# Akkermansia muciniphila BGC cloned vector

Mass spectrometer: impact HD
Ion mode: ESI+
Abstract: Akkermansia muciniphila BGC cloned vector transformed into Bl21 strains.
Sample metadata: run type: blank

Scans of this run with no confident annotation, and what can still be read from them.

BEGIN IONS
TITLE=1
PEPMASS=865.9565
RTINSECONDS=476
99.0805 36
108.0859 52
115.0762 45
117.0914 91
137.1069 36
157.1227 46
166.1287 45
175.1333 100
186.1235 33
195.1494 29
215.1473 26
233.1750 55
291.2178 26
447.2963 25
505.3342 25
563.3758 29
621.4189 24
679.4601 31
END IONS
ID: Fragments with one fitting formula: 117.0914 C6H13O2+, 115.0762 C6H11O2+. Formula: undetermined. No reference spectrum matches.

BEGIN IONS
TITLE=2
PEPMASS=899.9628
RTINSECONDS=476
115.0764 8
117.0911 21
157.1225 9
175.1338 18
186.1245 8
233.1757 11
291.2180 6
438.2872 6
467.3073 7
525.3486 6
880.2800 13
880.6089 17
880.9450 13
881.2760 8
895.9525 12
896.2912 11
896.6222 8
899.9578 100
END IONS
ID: Fragments with one fitting formula: 115.0764 C6H11O2+. Formula: undetermined. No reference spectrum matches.

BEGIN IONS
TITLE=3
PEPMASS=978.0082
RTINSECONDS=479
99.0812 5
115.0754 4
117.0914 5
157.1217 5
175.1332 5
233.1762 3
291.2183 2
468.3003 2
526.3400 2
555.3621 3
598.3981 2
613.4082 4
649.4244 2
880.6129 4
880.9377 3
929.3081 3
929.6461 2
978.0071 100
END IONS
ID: Fragments with one fitting formula: 117.0914 C6H13O2+, 99.0812 C6H11O+. Formula: undetermined. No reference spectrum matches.

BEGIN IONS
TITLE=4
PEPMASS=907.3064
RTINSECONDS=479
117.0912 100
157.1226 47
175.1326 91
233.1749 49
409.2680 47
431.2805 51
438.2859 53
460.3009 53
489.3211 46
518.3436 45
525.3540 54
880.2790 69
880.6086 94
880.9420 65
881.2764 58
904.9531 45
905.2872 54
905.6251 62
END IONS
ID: Formula: undetermined. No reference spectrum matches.

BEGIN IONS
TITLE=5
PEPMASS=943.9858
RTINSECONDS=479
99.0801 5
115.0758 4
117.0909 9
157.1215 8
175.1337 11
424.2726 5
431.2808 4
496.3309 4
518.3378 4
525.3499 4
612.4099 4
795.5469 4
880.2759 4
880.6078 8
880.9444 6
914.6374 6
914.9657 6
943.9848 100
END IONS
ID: Fragments with one fitting formula: 115.0758 C6H11O2+. Formula: undetermined. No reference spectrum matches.

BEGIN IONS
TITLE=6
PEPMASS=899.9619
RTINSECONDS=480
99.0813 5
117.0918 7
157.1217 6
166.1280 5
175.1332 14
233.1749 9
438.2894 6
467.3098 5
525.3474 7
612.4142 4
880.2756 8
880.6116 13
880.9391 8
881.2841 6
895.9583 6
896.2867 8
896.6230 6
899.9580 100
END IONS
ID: Fragments with one fitting formula: 117.0918 C6H13O2+, 99.0813 C6H11O+. Formula: undetermined. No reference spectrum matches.

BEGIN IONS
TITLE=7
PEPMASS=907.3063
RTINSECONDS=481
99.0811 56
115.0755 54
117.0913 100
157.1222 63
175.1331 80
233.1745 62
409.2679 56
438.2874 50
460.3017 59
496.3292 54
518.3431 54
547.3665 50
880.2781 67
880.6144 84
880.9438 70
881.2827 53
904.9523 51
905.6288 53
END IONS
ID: Fragments with one fitting formula: 99.0811 C6H11O+. Formula: undetermined. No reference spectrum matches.

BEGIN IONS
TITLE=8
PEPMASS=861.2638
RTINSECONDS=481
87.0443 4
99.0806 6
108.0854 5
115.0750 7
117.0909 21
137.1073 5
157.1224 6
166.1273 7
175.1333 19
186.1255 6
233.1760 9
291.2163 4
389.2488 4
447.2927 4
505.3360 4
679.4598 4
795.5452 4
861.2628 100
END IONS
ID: Fragments with one fitting formula: 137.1073 C8H13N2+, 87.0443 C4H7O2+. Formula: undetermined. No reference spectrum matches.

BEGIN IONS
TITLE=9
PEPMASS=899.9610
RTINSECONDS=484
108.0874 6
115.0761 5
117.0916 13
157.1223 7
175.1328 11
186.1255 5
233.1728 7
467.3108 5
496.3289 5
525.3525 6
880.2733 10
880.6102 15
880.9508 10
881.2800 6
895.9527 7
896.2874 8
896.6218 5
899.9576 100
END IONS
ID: Fragments with one fitting formula: 117.0916 C6H13O2+, 115.0761 C6H11O2+. Formula: undetermined. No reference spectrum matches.

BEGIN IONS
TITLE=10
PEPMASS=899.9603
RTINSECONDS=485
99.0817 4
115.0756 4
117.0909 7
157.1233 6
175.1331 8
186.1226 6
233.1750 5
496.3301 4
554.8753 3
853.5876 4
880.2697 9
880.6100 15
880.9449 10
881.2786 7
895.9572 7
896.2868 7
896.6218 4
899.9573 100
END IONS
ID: Formula: undetermined. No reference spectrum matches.

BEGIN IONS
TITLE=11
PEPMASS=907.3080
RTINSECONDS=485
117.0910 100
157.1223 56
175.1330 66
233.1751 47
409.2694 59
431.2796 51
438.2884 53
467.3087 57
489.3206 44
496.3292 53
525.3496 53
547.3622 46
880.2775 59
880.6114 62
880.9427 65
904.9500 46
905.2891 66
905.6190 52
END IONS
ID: Formula: undetermined. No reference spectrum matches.

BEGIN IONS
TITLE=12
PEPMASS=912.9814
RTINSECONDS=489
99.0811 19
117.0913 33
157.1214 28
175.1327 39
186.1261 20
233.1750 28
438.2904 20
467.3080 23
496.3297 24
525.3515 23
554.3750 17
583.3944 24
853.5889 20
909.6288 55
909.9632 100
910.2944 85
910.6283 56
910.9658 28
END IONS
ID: Fragments with one fitting formula: 99.0811 C6H11O+. Formula: undetermined. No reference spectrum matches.

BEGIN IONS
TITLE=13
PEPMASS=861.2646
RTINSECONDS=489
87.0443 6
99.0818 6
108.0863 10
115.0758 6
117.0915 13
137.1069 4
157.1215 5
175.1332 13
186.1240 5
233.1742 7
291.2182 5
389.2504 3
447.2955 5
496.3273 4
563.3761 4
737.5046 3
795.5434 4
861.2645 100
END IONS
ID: Fragments with one fitting formula: 117.0915 C6H13O2+, 115.0758 C6H11O2+, 87.0443 C4H7O2+. Formula: undetermined. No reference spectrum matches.

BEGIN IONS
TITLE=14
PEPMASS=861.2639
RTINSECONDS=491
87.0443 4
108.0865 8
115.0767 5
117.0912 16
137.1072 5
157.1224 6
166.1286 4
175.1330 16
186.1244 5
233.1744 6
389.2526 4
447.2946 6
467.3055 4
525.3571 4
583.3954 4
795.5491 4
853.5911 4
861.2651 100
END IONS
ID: Fragments with one fitting formula: 137.1072 C8H13N2+, 87.0443 C4H7O2+. Formula: undetermined. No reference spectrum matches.

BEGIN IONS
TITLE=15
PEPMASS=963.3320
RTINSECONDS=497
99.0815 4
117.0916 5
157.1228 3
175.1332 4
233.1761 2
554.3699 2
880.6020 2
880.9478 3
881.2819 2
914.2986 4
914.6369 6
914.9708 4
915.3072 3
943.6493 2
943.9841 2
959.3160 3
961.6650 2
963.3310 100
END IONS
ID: Fragments with one fitting formula: 117.0916 C6H13O2+, 99.0815 C6H11O+. Formula: undetermined. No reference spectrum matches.

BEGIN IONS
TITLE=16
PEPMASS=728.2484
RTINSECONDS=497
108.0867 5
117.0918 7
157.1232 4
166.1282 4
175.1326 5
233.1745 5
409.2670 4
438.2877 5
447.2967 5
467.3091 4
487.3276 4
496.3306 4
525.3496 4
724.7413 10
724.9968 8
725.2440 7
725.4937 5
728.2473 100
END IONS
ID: Fragments with one fitting formula: 117.0918 C6H13O2+. Formula: undetermined. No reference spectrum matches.

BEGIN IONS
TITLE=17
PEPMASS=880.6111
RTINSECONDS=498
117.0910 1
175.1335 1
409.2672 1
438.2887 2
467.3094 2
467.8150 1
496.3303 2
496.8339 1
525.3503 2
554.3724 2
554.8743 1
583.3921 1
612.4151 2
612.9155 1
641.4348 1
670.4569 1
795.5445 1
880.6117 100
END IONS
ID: Formula: undetermined. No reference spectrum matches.

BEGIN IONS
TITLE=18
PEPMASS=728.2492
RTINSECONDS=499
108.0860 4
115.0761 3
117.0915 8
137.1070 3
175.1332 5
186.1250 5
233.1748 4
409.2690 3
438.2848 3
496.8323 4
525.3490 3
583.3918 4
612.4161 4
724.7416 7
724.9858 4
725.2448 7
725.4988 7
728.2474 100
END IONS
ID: Fragments with one fitting formula: 137.1070 C8H13N2+, 117.0915 C6H13O2+, 115.0761 C6H11O2+. Formula: undetermined. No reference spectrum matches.

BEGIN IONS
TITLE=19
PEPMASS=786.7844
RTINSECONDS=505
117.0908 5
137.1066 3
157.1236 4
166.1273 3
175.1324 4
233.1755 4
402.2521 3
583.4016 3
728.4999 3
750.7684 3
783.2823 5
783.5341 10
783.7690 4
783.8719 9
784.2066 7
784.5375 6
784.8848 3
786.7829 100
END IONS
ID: Formula: undetermined. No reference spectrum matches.

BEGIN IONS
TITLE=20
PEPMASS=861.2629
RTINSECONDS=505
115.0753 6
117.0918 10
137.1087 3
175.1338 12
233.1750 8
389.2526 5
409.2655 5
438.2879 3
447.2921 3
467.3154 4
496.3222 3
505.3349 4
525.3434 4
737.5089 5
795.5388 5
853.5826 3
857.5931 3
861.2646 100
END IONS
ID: Fragments with one fitting formula: 117.0918 C6H13O2+. Formula: undetermined. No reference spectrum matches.

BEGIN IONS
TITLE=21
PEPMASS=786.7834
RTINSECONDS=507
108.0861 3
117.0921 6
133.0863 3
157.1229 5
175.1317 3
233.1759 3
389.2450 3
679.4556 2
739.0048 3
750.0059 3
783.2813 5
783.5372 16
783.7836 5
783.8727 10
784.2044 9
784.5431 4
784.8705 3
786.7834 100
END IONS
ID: Fragments with one fitting formula: 117.0921 C6H13O2+. Formula: undetermined. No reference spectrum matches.

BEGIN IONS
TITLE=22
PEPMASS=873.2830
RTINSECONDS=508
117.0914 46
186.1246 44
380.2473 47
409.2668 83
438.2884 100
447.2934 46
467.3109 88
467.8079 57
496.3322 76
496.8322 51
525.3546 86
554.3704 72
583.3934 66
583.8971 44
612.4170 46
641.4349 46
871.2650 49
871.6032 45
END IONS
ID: Fragments with one fitting formula: 117.0914 C6H13O2+. Formula: undetermined. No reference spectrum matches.

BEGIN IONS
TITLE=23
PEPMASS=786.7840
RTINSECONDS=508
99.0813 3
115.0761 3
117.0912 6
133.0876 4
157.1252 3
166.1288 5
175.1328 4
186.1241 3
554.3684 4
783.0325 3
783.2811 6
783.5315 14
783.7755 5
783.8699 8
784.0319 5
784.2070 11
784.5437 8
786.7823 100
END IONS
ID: Fragments with one fitting formula: 115.0761 C6H11O2+, 99.0813 C6H11O+. Formula: undetermined. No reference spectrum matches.

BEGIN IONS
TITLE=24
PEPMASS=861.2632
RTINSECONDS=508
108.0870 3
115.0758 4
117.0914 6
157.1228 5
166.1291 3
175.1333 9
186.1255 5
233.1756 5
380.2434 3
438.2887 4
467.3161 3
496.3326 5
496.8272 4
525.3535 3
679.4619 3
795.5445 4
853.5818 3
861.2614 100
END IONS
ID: Fragments with one fitting formula: 117.0914 C6H13O2+, 115.0758 C6H11O2+. Formula: undetermined. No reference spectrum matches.

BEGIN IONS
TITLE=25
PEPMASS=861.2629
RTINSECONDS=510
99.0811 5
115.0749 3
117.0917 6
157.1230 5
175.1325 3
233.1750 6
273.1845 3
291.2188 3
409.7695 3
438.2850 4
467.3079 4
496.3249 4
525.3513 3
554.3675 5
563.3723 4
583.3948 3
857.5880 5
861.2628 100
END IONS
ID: Fragments with one fitting formula: 117.0917 C6H13O2+, 99.0811 C6H11O+. Formula: undetermined. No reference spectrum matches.
